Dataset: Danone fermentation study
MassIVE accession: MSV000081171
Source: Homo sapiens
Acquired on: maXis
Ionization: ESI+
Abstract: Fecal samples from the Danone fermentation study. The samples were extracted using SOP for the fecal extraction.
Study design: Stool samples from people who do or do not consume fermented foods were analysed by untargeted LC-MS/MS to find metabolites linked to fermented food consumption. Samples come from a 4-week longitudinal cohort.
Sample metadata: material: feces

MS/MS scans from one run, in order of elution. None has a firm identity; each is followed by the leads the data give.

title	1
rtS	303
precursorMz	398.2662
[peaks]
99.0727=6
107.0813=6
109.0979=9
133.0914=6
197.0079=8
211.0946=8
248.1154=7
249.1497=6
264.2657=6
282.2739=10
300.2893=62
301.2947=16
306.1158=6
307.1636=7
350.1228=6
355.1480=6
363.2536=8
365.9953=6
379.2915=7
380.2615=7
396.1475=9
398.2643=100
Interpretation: Probably SPBP 18:0;O3, C18H40NO6P, as [M+H]+.

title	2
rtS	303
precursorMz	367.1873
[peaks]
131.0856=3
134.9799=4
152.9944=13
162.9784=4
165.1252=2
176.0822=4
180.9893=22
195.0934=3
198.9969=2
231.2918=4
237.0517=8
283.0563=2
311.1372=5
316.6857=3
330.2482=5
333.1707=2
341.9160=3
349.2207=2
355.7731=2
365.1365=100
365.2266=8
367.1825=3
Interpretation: Ion formula probably C16H32O7P+. This scan alone may not settle the call. Much of the strong signal is not assigned to this ion.

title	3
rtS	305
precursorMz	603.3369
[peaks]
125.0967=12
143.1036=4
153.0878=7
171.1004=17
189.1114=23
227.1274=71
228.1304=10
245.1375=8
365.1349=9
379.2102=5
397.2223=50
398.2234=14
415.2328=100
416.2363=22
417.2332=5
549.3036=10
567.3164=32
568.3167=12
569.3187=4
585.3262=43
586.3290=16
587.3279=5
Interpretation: Ion formula probably C30H51O12+.
Fragment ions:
585.3262 C30H49O11+ loss of H2O
567.3164 C30H47O10+ loss of 2 H2O
549.3036 C30H45O9+ loss of 3 H2O
417.2332 C17H37O11+
415.2328 C21H35O8+
397.2223 C21H33O7+
379.2102 C21H31O6+
245.1375 C12H21O5+
227.1274 C12H19O4+
189.1114 C9H17O4+
171.1004 C9H15O3+
125.0967 C8H13O+

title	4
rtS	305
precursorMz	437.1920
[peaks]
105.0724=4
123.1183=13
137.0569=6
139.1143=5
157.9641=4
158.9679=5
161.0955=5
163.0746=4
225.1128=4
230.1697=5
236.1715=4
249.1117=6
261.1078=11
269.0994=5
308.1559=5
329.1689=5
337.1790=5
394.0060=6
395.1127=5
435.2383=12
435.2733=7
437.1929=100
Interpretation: Ion formula probably C24H30NaO6+. This scan alone may not settle the call.

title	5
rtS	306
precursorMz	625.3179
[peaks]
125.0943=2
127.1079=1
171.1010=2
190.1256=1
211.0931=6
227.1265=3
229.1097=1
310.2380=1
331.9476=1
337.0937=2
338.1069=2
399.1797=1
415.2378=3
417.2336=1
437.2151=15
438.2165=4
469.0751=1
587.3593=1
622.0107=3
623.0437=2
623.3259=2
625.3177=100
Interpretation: Ion formula probably C30H50NaO12+. This scan alone may not settle the call. (p = 0.80).
Fragment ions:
625.3177 precursor
417.2336 C17H37O11+
227.1265 C12H19O4+
211.0931 C9H16NaO4+
171.1010 C9H15O3+
125.0943 C6H14NaO+
Candidates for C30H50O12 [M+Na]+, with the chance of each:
CC(CC(=O)O)OC1OC(COC(=O)C(C)(C)C)C(OC(=O)C(C)(C)C)C(OC(=O)C(C)(C)C)C1OC(=O)C(C)(C)C 14%
not listed 86%

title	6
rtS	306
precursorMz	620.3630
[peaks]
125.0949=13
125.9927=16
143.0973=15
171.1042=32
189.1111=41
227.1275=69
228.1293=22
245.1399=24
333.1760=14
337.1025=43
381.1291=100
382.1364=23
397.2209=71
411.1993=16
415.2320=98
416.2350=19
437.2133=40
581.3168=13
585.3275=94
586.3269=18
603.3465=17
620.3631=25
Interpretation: Composition C30H54NO12+; not identified further. This scan alone may not settle the call.

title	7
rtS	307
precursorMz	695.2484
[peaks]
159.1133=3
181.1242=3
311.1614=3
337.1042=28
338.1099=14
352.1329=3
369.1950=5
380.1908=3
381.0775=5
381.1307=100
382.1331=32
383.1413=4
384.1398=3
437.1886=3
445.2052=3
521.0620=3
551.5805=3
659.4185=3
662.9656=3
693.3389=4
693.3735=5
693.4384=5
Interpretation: Tentative formulas, best first: C28H43N2O18+ (score 0.18, explains 75%).

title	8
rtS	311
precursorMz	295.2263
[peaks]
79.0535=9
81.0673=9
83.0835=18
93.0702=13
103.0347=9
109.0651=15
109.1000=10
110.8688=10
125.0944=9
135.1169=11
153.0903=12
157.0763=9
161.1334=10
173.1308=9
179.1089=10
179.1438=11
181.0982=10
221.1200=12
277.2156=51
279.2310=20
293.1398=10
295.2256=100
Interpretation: Composition C18H31O3+; not identified further.

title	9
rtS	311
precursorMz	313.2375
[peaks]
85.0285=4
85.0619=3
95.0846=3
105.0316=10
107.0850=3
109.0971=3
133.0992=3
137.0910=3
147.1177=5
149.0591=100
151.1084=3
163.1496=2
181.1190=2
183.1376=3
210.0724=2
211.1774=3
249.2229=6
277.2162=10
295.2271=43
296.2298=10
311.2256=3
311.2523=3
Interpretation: C18H33O4+; most likely C18H32O4 as [M+H]+. No structure assigned. (p = 0.80).
Fragment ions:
295.2271 C18H31O3+ loss of H2O
277.2162 C18H29O2+ loss of 2 H2O
149.0591 C9H9O2+
85.0285 C4H5O2+

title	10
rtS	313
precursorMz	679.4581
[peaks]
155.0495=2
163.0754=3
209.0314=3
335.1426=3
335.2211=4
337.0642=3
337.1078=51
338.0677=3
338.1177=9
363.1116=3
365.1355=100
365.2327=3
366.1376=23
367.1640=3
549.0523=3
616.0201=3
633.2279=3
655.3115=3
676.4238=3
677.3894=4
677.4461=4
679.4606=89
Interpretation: Ion formula probably C33H68NaO12+. This ion alone may not settle the call.

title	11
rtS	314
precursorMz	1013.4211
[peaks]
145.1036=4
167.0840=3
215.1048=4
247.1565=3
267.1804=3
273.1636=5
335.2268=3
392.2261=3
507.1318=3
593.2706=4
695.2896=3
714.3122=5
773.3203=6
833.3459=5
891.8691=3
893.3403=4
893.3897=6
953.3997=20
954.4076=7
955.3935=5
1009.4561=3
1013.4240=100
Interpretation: Ion formula probably C46H70NaO23+. This scan alone may not settle the call. (p = 0.75).
Fragment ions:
1013.4240 precursor
833.3459 C38H57O20+
593.2706 C32H42NaO9+
273.1636 C21H21+
267.1804 C12H27O6+
215.1048 C12H16NaO2+

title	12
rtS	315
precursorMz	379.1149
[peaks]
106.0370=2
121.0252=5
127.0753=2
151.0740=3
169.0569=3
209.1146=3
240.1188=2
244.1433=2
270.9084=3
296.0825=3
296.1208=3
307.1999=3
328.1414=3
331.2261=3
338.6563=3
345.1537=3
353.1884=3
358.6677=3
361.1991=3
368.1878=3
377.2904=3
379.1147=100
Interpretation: Ion formula probably C20H20NaO6+.

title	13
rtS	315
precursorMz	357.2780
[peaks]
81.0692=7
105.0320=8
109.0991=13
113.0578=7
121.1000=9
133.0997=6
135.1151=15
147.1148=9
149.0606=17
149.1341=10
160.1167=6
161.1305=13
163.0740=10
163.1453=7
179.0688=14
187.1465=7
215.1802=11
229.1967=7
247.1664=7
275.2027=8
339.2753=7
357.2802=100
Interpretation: Composition C24H37O2+; not identified further.

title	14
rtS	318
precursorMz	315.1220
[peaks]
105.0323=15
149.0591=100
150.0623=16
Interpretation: [M+H]+ of C18H18O5; best candidate, uncertain: Diethylene glycol dibenzoate, O=C(OCCOCCOC(=O)c1ccccc1)c1ccccc1. (p = 0.62).
Fragment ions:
149.0591 C9H9O2+
Candidates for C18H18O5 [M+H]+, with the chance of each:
Diethylene glycol dibenzoate, O=C(OCCOCCOC(=O)c1ccccc1)c1ccccc1 62%
not listed 38%

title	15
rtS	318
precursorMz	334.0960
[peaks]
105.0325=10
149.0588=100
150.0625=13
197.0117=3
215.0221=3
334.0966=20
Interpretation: Not annotated.

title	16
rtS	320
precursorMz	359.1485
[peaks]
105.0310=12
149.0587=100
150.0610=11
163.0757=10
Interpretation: [M+H]+ of C20H22O6; best candidate, uncertain: Triethylene glycol dibenzoate, O=C(OCCOCCOCCOC(=O)c1ccccc1)c1ccccc1. This scan alone may not settle the call. (p = 0.64).
Fragment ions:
163.0757 C10H11O2+
149.0587 C9H9O2+
Candidates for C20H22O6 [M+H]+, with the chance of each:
Triethylene glycol dibenzoate, O=C(OCCOCCOCCOC(=O)c1ccccc1)c1ccccc1 64%
not listed 36%

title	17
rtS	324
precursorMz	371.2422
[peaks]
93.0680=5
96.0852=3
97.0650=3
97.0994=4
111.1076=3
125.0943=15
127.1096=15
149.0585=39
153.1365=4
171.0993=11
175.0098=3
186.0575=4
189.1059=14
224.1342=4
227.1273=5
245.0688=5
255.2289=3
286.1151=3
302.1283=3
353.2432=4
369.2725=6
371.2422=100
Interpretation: Ion formula probably C20H35O6+. This scan alone may not settle the call.

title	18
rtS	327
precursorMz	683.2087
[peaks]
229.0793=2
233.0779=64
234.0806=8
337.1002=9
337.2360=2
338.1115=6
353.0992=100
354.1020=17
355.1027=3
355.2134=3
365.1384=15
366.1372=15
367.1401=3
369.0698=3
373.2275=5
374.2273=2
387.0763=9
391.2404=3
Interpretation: Ion formula probably C36H36NaO12+. This scan alone may not settle the call. (p = 0.81).
Fragment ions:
365.1384 C22H21O5+
353.0992 C18H18NaO6+
233.0779 C11H14NaO4+

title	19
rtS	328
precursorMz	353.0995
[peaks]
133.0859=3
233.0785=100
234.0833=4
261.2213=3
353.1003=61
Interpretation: C18H18NaO6+; most likely C18H18O6 as [M+Na]+. No structure assigned. This scan alone may not settle the call. (p = 0.91).
Fragment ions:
353.1003 precursor
233.0785 C11H14NaO4+
Candidates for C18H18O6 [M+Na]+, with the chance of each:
4-(2-hydroxybenzoyl)oxybutyl 2-hydroxybenzoate, O=C(OCCCCOC(=O)c1ccccc1O)c1ccccc1O (in silico) 14%
3-(2-hydroxybenzoyl)oxybutyl 2-hydroxybenzoate, CC(CCOC(=O)c1ccccc1O)OC(=O)c1ccccc1O 5%
not listed 81%

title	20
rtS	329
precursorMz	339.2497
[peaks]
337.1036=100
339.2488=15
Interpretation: Ion formula probably C18H36NaO4+. This scan alone may not settle the call. Much of the strong signal is not assigned to this ion.

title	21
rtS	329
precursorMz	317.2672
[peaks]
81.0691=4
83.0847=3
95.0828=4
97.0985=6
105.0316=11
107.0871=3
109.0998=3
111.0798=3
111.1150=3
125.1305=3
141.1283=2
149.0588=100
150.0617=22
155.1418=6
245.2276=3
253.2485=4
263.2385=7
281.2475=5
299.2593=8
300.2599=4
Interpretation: Composition C18H37O4+; not identified further. This scan alone may not settle the call.

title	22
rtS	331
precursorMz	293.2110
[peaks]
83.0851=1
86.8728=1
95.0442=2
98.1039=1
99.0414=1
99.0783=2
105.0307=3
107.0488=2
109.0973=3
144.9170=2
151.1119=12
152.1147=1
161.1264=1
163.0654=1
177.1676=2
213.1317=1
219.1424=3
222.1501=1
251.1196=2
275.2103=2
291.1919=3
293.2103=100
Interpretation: Ion formula probably C18H29O3+.
